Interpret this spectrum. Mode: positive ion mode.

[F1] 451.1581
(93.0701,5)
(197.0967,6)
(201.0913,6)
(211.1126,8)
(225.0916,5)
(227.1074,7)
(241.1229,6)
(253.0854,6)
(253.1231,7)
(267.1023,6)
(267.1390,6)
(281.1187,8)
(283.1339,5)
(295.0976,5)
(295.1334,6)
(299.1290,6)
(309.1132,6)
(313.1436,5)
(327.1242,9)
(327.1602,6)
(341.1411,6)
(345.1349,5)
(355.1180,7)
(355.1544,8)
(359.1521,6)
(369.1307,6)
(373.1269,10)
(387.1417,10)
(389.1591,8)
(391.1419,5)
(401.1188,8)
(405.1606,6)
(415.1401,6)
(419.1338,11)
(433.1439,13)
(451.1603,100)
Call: Likely formula C22H26O10 ([M+H]+, ion C22H27O10+). Retention time: 317 s.

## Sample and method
Source given for the study: environmental samples
Mass spectrometer: Q Exactive
Run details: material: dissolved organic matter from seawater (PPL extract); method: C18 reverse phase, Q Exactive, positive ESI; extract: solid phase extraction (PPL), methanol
Data set: Lab ETNP 2017 and 2018
